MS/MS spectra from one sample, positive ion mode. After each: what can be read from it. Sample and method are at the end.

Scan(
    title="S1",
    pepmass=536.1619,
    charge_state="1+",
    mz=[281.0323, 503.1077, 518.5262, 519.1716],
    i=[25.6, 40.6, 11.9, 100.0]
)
Likely siloxane background ion. A better scan would help confirm this. Estimated probability 0.93. Eluted at 15.1 min.

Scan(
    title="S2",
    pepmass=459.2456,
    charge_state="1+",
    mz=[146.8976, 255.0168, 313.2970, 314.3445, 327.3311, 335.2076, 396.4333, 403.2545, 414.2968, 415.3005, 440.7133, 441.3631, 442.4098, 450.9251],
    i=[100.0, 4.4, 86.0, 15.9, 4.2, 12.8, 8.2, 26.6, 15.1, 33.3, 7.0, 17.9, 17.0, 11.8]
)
Tentative composition C21H41NaO7P+. A better scan would help confirm this. Eluted at 16.0 min.

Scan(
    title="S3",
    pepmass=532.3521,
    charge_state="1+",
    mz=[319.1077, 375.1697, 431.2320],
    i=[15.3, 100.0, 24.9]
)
Candidate ion formulas, none certain: C31H51NO4P+ 0.26. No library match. Eluted at 15.6 min.

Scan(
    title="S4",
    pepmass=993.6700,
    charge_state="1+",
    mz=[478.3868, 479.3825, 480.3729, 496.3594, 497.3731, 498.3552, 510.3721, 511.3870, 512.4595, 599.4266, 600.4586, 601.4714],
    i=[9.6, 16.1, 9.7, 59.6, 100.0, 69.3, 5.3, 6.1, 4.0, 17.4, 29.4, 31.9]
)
Tentative composition C48H101N2O14P2+. What was isolated is the M+2 isotope of that ion. Estimated probability 0.60. Eluted at 15.9 min.

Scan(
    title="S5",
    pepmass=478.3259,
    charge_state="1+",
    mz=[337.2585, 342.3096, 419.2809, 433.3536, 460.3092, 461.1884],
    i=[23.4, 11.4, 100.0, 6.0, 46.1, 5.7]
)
Composition C24H49NO6P+; not identified further. A better scan would help confirm this. Eluted at 15.2 min.

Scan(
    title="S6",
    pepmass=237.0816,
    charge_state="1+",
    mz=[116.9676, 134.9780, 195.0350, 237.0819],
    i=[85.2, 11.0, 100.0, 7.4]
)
Probably not a sample metabolite as such: calcium adduct ion, CaC8H21O3S+. Estimated probability 0.93. Eluted at 15.6 min.

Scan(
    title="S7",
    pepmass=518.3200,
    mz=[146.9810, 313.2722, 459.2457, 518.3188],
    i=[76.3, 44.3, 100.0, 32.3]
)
Fragment formulas: 459.2457 C21H41NaO7P+, 146.9810 C2H5NaO4P+. C24H50NNaO7P+; most likely C24H50NO7P as [M+Na]+. No structure assigned. Class: Glycerophospholipids. Estimated probability 1.00. Eluted at 14.7 min.

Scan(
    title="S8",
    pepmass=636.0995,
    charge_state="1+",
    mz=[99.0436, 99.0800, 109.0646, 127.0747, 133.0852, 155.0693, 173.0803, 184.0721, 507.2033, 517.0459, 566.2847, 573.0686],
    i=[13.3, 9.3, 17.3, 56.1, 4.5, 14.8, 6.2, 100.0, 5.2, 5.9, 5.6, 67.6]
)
Small ions: 127.0747 C7H11O2+, 109.0646 C7H9O+, 99.0800 C6H11O+, 99.0436 C5H7O2+. No confident formula. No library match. Eluted at 15.5 min.

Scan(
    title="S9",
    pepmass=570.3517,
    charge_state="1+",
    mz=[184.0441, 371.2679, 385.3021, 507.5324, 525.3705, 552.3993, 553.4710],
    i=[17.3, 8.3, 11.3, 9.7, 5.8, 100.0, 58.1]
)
Composition C30H53NO7P+; not identified further. A better scan would help confirm this. Some main peaks are unassigned, so the spectrum may be mixed. Eluted at 15.8 min.

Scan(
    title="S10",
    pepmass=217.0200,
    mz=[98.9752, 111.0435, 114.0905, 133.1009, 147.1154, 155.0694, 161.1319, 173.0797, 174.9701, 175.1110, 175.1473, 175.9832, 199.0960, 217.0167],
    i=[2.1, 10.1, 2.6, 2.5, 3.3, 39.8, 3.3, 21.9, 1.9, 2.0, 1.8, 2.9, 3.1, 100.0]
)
No confident formula. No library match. Eluted at 17.0 min.

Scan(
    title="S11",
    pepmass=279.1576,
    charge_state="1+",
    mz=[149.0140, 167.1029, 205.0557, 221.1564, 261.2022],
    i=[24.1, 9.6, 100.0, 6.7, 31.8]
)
Composition C16H23O4+; not identified further. A better scan would help confirm this. Some main peaks are unassigned, so the spectrum may be mixed. Eluted at 15.5 min.

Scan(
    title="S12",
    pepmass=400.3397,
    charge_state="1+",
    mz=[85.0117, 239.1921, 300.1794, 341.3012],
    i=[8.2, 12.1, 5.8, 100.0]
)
Composition C23H46NO4+; not identified further. A better scan would help confirm this. Some main peaks are unassigned, so the spectrum may be mixed. Eluted at 16.1 min.

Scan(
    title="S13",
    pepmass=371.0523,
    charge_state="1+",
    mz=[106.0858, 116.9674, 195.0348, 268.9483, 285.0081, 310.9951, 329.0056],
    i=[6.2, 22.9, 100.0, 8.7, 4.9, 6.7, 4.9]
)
Likely metal adduct ion. Estimated probability 0.78. Eluted at 17.0 min.

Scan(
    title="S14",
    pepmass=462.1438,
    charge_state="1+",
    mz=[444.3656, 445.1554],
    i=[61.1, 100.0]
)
Likely siloxane background ion. A better scan would help confirm this. Estimated probability 0.93. Eluted at 15.8 min.

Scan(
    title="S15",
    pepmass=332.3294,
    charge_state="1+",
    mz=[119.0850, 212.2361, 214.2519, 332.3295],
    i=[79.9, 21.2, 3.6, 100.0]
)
Peaks explained: 212.2361 C14H30N+, 119.0850 C9H11+. [M]+ of C23H42N; a weak lead is dodecyl-[(4-ethylphenyl)methyl]-dimethylazanium, CCCCCCCCCCCC[N+](C)(C)Cc1ccc(CC)cc1 or something close to it. Class: Benzene and substituted derivatives. Estimated probability 0.52. Eluted at 14.7 min.
Ranked candidates for C23H42N [M]+: dodecyl-[(4-ethylphenyl)methyl]-dimethylazanium, CCCCCCCCCCCC[N+](C)(C)Cc1ccc(CC)cc1, p=42% | other, p=58%

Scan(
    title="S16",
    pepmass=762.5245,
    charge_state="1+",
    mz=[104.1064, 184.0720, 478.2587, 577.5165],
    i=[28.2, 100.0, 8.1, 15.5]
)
Assigned ions: 577.5165 C37H69O4+, 184.0720 C5H15NO4P+, 104.1064 C5H14NO+. C40H77NO10P+; most likely C40H76NO10P as [M+H]+. No structure assigned. Class: Glycerophospholipids. Estimated probability 0.86. Eluted at 16.7 min.

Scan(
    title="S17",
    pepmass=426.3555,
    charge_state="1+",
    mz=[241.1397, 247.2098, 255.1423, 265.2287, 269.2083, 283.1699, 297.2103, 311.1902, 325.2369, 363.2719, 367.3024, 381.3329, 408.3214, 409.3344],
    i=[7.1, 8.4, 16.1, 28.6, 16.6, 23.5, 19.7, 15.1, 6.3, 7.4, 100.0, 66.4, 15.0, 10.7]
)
Tentative composition C25H48NO4+. A better scan would help confirm this. Some main peaks are unassigned, so the spectrum may be mixed. Eluted at 17.1 min.

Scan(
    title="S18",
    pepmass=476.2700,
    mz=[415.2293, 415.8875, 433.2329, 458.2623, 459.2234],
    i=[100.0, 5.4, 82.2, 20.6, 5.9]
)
Composition C21H44NNaO7P+; not identified further. A better scan would help confirm this. Eluted at 16.5 min.

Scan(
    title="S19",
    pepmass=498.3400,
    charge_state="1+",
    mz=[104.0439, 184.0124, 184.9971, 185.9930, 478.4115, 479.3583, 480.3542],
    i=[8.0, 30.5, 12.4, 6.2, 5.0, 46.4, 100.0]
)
Tentative composition C27H48NO7+. A better scan would help confirm this. Some main peaks are unassigned, so the spectrum may be mixed. Eluted at 15.7 min.

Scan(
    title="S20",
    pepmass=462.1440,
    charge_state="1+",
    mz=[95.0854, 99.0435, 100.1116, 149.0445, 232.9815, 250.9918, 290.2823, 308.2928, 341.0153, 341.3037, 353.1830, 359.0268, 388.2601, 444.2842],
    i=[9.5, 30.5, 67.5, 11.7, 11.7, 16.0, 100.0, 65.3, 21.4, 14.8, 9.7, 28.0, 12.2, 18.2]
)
Small ions: 100.1116 C6H14N+, 99.0435 C5H7O2+, 95.0854 C7H11+. No confident formula. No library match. Eluted at 16.8 min.

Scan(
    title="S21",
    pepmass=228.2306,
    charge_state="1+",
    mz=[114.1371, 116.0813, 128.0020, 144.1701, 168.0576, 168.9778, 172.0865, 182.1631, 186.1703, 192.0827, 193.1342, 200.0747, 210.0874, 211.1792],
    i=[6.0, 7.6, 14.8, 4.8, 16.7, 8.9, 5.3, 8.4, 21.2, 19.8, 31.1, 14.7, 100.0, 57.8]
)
Tentative composition C14H30NO+. Some main peaks are unassigned, so the spectrum may be mixed. Eluted at 15.4 min.

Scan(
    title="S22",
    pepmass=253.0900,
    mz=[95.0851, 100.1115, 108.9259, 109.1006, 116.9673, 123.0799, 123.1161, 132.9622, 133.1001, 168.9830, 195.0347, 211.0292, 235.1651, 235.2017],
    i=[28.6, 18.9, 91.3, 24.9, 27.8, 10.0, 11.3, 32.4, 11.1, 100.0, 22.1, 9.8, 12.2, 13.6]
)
Small ions: 133.1001 C10H13+, 123.1161 C9H15+, 123.0799 C8H11O+, 109.1006 C8H13+, 95.0851 C7H11+. No confident formula. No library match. Eluted at 16.9 min.

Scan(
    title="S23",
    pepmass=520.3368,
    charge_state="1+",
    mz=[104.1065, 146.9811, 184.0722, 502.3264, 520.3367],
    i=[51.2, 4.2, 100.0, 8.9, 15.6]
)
Fragments: 184.0722 C5H15NO4P+, 104.1065 C5H14NO+. C26H51NO7P+; most likely C26H50NO7P as [M+H]+. No structure assigned. Class: Glycerophospholipids. Estimated probability 0.97. Eluted at 14.7 min.

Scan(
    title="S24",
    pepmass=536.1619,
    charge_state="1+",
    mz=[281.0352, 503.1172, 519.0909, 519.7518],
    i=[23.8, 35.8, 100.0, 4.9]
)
Likely siloxane background ion. A better scan would help confirm this. Estimated probability 0.93. Eluted at 16.3 min.

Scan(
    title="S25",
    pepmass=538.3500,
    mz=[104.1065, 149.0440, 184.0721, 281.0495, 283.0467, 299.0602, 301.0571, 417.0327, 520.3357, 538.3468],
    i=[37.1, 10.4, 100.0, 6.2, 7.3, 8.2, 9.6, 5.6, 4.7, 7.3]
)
Fragment formulas: 520.3357 C26H51NO7P+, 184.0721 C5H15NO4P+, 149.0440 C5H9O5+, 104.1065 C5H14NO+. Probably LPC 18:1;O, C26H52NO8P, as [M+H]+. Estimated probability 0.89. Eluted at 17.1 min.

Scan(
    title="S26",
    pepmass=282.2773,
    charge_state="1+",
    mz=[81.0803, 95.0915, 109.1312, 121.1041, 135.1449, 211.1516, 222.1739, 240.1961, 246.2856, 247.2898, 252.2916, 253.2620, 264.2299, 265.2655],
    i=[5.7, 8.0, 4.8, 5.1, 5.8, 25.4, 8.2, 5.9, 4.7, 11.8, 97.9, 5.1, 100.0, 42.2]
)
Tentative composition C18H36NO+. Some main peaks are unassigned, so the spectrum may be mixed. Eluted at 17.0 min.

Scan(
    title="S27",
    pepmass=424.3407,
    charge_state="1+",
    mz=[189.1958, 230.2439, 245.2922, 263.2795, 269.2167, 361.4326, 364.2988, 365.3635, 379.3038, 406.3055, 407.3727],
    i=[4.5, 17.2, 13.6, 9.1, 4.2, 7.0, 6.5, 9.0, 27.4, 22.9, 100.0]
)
Tentative composition C25H46NO4+. A better scan would help confirm this. Some main peaks are unassigned, so the spectrum may be mixed. Eluted at 14.9 min.

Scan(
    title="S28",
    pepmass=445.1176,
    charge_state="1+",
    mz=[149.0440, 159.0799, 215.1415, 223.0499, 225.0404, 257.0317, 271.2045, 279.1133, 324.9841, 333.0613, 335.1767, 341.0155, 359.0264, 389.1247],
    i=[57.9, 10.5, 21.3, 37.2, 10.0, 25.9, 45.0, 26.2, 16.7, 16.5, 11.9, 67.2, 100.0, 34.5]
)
Likely siloxane background ion. Estimated probability 0.95. Eluted at 15.0 min.

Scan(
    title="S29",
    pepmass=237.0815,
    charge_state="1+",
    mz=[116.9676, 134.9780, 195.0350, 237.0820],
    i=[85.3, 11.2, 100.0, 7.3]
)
Probably not a sample metabolite as such: calcium adduct ion, CaC8H21O3S+. Estimated probability 0.93. Eluted at 16.7 min.

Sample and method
Species: Mus musculus
MS platform: LTQ Orbitrap Velos
Study design: Mouse lungs were collected after infection with wild-type H7N9 influenza virus, mutant H7N9 viruses or mock inoculum. Lipidomics was measured at 1, 2, 4 and 7 days post infection to follow the host lipid response over time.
Sample metadata: method: lipidomics LC-MS/MS positive mode, LTQ Orbitrap Velos; time: 7 days; material: lung
Data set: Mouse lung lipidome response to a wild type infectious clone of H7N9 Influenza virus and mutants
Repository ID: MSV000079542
